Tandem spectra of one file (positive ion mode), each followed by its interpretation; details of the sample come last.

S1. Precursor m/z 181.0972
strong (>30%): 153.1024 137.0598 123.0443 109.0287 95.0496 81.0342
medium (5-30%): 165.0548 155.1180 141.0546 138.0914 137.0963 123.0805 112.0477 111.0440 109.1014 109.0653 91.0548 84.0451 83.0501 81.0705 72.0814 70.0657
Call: Best ion formula, uncertain: C9H13N2O2+. Observed at 5.7 min.

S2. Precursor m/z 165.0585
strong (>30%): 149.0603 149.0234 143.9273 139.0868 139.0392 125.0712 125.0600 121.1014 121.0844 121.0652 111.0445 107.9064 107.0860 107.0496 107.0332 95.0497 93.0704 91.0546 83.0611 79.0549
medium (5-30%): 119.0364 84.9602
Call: Unassigned. Observed at 5.9 min.

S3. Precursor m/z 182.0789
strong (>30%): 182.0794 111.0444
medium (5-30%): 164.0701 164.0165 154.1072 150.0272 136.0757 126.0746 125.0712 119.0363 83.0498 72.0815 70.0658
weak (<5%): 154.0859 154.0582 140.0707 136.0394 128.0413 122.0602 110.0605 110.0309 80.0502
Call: C7H13NNaO3+; most likely C7H13NO3 as [M+Na]+. No structure assigned. Another ion of the same compound would help confirm this. Observed at 6.0 min.

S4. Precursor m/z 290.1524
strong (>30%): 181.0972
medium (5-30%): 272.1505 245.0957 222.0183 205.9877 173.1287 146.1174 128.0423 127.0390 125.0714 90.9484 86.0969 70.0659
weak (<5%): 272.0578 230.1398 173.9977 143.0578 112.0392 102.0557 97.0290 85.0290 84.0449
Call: Neutral losses: C2H7N to 245.0957. Small ions: 127.0390 C6H7O3+, 86.0969 C5H12N+, 70.0659 C4H8N+. Observed at 6.1 min.

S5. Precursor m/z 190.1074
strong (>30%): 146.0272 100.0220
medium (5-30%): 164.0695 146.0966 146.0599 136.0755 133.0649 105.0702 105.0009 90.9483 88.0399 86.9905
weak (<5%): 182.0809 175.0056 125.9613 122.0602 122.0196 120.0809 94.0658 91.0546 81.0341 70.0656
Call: Composition C8H16NO4+; not identified further. Some main peaks are unassigned, so the spectrum may be mixed. Observed at 6.2 min.

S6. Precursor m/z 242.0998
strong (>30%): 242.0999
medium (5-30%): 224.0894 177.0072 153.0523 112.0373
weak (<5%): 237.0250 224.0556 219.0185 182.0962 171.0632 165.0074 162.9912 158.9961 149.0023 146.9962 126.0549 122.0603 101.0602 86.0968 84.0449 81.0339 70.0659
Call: Composition C9H17NNaO5+; not identified further. Observed at 6.4 min.

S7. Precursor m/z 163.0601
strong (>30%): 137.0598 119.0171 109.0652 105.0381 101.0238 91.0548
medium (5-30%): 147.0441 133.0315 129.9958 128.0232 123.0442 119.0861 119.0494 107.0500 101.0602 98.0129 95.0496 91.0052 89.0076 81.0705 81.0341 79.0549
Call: Composition C6H11O5+; not identified further. A better scan would help confirm this. Some main peaks are unassigned, so the spectrum may be mixed. Observed at 6.5 min.

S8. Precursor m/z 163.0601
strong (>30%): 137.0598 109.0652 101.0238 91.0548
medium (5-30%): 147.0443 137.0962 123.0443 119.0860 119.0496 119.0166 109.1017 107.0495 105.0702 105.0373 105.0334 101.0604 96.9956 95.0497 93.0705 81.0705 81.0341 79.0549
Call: Composition C6H11O5+; not identified further. A better scan would help confirm this. Some main peaks are unassigned, so the spectrum may be mixed. Observed at 6.7 min.

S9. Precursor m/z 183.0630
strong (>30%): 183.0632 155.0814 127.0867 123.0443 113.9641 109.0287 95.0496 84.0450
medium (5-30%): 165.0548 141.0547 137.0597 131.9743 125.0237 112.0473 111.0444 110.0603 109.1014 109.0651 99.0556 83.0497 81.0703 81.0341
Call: Small ions: 125.0237 C6H5O3+, 110.0603 C6H8NO+, 109.0287 C6H5O2+. Observed at 6.7 min.

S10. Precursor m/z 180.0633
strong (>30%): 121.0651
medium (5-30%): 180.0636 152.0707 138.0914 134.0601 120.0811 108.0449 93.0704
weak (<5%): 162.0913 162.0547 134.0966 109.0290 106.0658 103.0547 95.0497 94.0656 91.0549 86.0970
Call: Best ion formula, uncertain: C7H11NNaO3+. Another ion of the same compound would help confirm this. Some main peaks are unassigned, so the spectrum may be mixed. Observed at 6.9 min.

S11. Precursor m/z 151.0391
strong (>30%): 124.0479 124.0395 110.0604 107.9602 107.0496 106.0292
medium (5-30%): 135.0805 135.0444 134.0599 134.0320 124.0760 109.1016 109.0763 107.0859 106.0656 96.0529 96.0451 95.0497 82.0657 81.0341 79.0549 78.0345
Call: Best ion formula, uncertain: C8H7O3+. Some main peaks are unassigned, so the spectrum may be mixed. Observed at 7.0 min.

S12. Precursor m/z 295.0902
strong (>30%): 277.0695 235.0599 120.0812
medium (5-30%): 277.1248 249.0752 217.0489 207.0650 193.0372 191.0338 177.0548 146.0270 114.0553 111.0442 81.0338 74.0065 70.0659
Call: Small ions: 114.0553 C5H8NO2+, 111.0442 C6H7O2+, 81.0338 C5H5O+. Observed at 7.0 min.

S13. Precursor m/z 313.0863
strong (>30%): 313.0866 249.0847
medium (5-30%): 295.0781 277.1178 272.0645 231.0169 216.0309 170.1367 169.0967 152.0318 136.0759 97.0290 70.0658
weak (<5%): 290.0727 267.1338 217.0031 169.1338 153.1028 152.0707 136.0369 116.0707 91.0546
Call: Small ions: 136.0759 C8H10NO+, 97.0290 C5H5O2+, 70.0658 C4H8N+. Possible markers: 136.0759 (tyrosine immonium), 70.0658 (proline immonium). Observed at 7.1 min.

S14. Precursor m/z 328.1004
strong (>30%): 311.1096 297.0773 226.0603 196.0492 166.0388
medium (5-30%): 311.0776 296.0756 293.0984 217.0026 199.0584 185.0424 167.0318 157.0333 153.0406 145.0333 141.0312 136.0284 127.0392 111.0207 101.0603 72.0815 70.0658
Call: Small ions: 127.0392 C6H7O3+, 101.0603 C5H9O2+, 72.0815 C4H10N+. Observed at 7.3 min.

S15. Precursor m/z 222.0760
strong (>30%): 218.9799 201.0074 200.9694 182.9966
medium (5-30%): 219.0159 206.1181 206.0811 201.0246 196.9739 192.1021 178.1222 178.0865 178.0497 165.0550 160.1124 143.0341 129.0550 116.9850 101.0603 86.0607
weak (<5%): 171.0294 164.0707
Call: Composition C11H12NO4+; not identified further. A better scan would help confirm this. Some main peaks are unassigned, so the spectrum may be mixed. Observed at 7.3 min.

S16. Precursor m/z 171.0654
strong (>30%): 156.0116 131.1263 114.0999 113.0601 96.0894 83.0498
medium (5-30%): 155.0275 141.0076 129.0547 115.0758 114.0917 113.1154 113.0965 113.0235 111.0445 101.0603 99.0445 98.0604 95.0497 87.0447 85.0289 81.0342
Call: Neutral losses: C2H2O to 129.0547, C2H4O2 to 111.0445. Small ions: 113.0601 C6H9O2+, 111.0445 C6H7O2+, 83.0498 C5H7O+. Observed at 7.3 min.

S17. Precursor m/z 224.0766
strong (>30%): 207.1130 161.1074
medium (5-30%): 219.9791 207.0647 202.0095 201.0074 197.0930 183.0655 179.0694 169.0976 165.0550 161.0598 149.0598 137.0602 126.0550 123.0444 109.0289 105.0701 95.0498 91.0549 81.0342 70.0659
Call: Composition C7H14NO7+; not identified further. A better scan would help confirm this. Some main peaks are unassigned, so the spectrum may be mixed. Observed at 7.4 min.

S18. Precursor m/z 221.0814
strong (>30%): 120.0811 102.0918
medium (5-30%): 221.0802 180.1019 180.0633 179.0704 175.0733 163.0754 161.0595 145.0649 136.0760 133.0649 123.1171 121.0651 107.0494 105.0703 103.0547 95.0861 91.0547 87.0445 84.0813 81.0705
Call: Neutral losses: C2H2O to 179.0704. Small ions: 102.0918 C5H12NO+, 91.0547 C7H7+, 81.0705 C6H9+. Observed at 7.4 min.

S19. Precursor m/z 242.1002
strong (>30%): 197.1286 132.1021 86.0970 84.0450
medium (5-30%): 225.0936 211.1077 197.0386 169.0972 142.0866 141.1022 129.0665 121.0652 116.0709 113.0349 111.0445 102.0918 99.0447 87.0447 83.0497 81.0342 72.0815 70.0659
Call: [M+Na]+ of C9H17NO5, probably pantothenic acid, CC(C)(CO)C(O)C(=O)NCCC(=O)O. Another ion of the same compound would help confirm this. Observed at 7.5 min.

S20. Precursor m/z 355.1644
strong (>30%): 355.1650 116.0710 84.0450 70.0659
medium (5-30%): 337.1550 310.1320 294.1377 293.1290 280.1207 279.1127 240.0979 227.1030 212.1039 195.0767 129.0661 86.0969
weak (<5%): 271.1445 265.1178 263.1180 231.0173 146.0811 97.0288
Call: Best ion formula, uncertain: C20H23N2O4+. A better scan would help confirm this. Observed at 7.6 min.

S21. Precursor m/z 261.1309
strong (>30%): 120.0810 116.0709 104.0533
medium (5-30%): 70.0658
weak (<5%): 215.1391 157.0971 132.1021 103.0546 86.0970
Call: Small ions: 120.0810 C8H10N+, 116.0709 C5H10NO2+, 70.0658 C4H8N+. Possible markers: 120.0810 (phenylalanine immonium), 70.0658 (proline immonium). Observed at 7.7 min.

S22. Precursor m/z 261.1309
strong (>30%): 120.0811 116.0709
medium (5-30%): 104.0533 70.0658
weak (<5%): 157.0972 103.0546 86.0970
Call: Small ions: 120.0811 C8H10N+, 116.0709 C5H10NO2+. Possible markers: 120.0811 (phenylalanine immonium). Observed at 7.7 min.

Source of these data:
Source given for the study: Streptomyces
Acquired on: Q Exactive
Extract: methanol
Genotype: wild type
Project: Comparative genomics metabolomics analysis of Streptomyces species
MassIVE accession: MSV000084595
